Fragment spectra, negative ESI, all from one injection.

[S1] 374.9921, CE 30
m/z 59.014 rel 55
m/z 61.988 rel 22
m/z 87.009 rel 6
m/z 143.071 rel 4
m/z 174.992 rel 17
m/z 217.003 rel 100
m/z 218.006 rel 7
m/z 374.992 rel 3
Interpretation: Small ions: 87.009 C3H3O3-, 59.014 C2H3O2-. No confident formula. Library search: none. Retention 12.9 min.

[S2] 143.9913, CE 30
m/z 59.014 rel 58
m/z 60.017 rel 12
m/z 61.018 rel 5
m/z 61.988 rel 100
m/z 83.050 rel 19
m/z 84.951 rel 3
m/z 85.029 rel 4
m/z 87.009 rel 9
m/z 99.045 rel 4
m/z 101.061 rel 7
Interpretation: Probably not a sample metabolite as such: salt cluster ion, C2H3NO5Na-. Retention 12.9 min.

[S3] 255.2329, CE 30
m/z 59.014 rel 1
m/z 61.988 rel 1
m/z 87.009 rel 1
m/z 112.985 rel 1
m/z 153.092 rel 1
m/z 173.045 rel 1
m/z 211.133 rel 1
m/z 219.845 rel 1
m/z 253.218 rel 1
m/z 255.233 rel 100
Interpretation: The ion is C16H31O2-. Retention 12.9 min.

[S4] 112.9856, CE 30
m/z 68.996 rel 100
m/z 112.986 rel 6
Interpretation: Tentatively Trifluoroacetic acid, O=C(O)C(F)(F)F or a related isomer (C2HF3O2, [M-H]-). Likely class: Carboxylic acids and derivatives. Retention 12.9 min.
Assigned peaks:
  68.996: CF3- loss of CO2
  112.986: C2F3O2- precursor
Chance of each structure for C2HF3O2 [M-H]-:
  Trifluoroacetic acid, O=C(O)C(F)(F)F 49%
  something else 51%

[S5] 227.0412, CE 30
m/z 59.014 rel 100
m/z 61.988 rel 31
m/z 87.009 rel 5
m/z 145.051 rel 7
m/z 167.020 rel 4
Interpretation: Small ions: 87.009 C3H3O3-, 59.014 C2H3O2-. No confident formula. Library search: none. The spectrum may be mixed. Retention 12.9 min.

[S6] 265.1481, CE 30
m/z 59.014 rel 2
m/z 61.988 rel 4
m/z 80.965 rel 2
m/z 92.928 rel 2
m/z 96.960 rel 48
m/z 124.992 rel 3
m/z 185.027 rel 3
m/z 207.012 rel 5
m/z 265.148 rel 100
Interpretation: Tentatively Dodecyl sulfate, CCCCCCCCCCCCOS(=O)(=O)O or a related isomer (C12H26O4S, [M-H]-). Likely class: Organic sulfuric acids and derivatives. Retention 12.9 min.
Assigned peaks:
  59.014: C2H3O2-
  80.965: HO3S-
  96.960: HO4S-
  124.992: C2H5O4S-
  265.148: C12H25O4S- precursor
Chance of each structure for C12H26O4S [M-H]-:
  Dodecyl sulfate, CCCCCCCCCCCCOS(=O)(=O)O 65%
  decyl ethyl sulfate, CCCCCCCCCCOS(=O)(=O)OCC 4%
  something else 31%

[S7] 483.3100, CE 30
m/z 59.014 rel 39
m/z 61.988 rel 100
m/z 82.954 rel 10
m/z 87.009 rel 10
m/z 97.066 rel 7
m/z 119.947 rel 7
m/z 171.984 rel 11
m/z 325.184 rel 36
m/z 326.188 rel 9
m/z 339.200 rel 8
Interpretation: Small ions: 97.066 C6H9O-, 87.009 C3H3O3-, 59.014 C2H3O2-. No confident formula. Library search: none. Retention 12.9 min.

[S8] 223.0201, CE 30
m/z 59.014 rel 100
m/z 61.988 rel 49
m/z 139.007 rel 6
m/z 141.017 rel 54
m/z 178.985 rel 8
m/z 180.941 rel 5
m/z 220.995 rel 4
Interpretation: Probably not a sample metabolite as such: salt cluster ion, C6H9O6Na2-. Retention 12.9 min.

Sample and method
Source: Homo sapiens
Mass spectrometer: Thermo Q Exactive Orbitrap
Clinical group: healthy control
Treatment: placebo
Material: blood serum
This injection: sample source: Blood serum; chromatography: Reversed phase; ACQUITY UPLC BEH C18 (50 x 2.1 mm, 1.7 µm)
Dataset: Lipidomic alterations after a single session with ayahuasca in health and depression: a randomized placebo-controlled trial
